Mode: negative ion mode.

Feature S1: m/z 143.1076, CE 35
m/z 59.014; 100 "C2H3O2- (C6H12 lost)" / 61.018; 4 / 80.916; 6 / 131.145; 3 / 143.107; 23 "precursor"
Call: Ion C8H15O2-, likely [M-H]- of C8H16O2; structure open. Elutes at 15.8 min.
Candidates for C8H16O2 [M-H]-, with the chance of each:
octanoate, CCCCCCCC(=O)O 27%
Hexyl acetate, CCCCCCOC(C)=O 6%
other 67%

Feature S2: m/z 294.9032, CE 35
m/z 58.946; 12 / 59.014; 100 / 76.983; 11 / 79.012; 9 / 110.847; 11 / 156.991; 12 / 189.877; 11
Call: Probably not a sample metabolite as such: salt cluster ion, C4H6O8ClK2-. A better scan would help confirm this. Elutes at 15.8 min.

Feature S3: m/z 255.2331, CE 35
m/z 50.999; 3 / 59.014; 100 "C2H3O2-" / 60.017; 3 / 83.115; 3 / 151.923; 3 / 156.990; 4 / 235.020; 3 / 241.065; 3 / 255.233; 63 "precursor"
Call: Ion C16H31O2-, likely [M-H]- of C16H32O2; structure open. A better scan would help confirm this. Elutes at 15.8 min.
Candidates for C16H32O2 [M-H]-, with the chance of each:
Tetradecyl acetate, CCCCCCCCCCCCCCOC(C)=O 14%
tetradecan-2-yl acetate, CCCCCCCCCCCCC(C)OC(C)=O 3%
tetradecan-5-yl acetate, CCCCCCCCCC(CCCC)OC(C)=O 3%
other 80%

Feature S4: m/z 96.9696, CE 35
m/z 60.993; 100 "CHO3- (HCl lost)" / 61.067; 8 / 78.959; 78 "CClO2- (H2O lost)" / 79.957; 14
Call: Ion CH2ClO3-, likely [M-H]- of CH3ClO3; structure open. A better scan would help confirm this. Elutes at 15.8 min.
Candidates, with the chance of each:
chloromethanetriol, OC(O)(O)Cl as [M-H]- 21%
Carbonic acid, O=C(O)O as [M+Cl]- 6%
other 73%

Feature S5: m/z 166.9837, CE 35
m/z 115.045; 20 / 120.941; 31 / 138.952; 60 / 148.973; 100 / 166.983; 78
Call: Likely inorganic or metal-containing ion. A better scan would help confirm this. Elutes at 15.8 min.

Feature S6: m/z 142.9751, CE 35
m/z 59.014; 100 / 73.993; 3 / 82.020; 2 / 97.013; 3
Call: Ion formula probably C2H4ClO5-. Another ion of the same compound would help confirm this. The spectrum may be mixed. Elutes at 15.8 min.

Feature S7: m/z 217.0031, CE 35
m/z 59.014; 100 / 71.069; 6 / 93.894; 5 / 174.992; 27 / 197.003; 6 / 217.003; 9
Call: Precursor loses C2H2O to 174.992. Elutes at 15.8 min.

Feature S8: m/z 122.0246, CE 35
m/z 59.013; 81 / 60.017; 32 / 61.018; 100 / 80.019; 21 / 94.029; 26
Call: Ion C6H4NO2-, likely [M-H]- of C6H5NO2; structure open. Elutes at 15.8 min.

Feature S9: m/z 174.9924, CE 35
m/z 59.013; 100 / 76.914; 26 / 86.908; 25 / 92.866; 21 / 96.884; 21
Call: Likely inorganic or metal-containing ion. Elutes at 15.9 min.

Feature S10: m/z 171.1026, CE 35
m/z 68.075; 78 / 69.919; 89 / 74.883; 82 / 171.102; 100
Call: Ion formula probably C9H15O3-. Some main peaks are unassigned, so the spectrum may be mixed. Elutes at 15.9 min.

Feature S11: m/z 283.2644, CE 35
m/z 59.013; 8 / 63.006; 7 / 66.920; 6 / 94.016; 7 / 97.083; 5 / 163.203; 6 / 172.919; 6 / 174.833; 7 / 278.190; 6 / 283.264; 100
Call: The ion is C18H35O2-. Elutes at 15.9 min.

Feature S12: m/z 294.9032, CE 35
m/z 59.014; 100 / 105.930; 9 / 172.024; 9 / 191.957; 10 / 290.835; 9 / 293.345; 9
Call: Probably not a sample metabolite as such: salt cluster ion, C4H6O8ClK2-. A better scan would help confirm this. Elutes at 15.9 min.

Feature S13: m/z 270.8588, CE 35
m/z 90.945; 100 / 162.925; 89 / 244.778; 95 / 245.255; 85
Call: Likely inorganic or metal-containing ion. Elutes at 15.9 min.

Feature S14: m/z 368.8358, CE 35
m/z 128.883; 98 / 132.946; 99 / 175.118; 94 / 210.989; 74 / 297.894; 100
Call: Likely inorganic or metal-containing ion. Elutes at 15.9 min.

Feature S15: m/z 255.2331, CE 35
m/z 59.014; 100 "C2H3O2-" / 66.026; 3 / 86.076; 3 / 93.974; 3 / 166.855; 3 / 224.881; 3 / 252.786; 3 / 255.233; 74 "precursor"
Call: Ion C16H31O2-, likely [M-H]- of C16H32O2; structure open. Elutes at 15.9 min.
Candidates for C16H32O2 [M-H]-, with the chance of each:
Tetradecyl acetate, CCCCCCCCCCCCCCOC(C)=O 25%
tetradecan-2-yl acetate, CCCCCCCCCCCCC(C)OC(C)=O 5%
tetradecan-5-yl acetate, CCCCCCCCCC(CCCC)OC(C)=O 4%
tetradecan-6-yl acetate, CCCCCCCCC(CCCCC)OC(C)=O 3%
tetradecan-7-yl acetate, CCCCCCCC(CCCCCC)OC(C)=O 3%
other 60%

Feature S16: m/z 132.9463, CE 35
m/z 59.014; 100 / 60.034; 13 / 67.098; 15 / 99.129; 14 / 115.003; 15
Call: Unknown. Elutes at 15.9 min.

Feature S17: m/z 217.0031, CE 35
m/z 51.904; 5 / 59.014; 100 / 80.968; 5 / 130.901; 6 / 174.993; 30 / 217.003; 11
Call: Precursor loses C2H2O to 174.993. Formula candidates: C4H11O6P2- (69% of fragment height). Elutes at 15.9 min.

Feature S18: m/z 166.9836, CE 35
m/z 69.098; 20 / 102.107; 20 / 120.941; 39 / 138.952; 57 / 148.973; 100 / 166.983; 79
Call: Likely inorganic or metal-containing ion. Elutes at 15.9 min.

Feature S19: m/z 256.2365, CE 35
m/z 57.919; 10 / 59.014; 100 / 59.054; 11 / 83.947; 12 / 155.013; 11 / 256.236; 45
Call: Ion C16H31O2-, likely [M-H]- of C16H32O2; structure open. The selected precursor is its M+1 isotope peak. Elutes at 15.9 min.

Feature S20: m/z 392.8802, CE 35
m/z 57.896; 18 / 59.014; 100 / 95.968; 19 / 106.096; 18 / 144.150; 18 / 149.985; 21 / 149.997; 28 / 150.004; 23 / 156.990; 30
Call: No confident match or formula. Elutes at 15.9 min.

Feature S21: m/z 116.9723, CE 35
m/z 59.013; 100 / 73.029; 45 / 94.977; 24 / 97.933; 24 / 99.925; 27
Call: Not annotated. Elutes at 16.0 min.

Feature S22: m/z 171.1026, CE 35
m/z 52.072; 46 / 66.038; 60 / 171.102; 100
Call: Ion formula probably C9H15O3-. A better scan would help confirm this. Elutes at 16.0 min.

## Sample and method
Species: Vibrio cholerae
Instrument: Thermo Fusion Orbitrap
Strain: N16961 background
Material: bacterial cells
Method: hilic neg
Project: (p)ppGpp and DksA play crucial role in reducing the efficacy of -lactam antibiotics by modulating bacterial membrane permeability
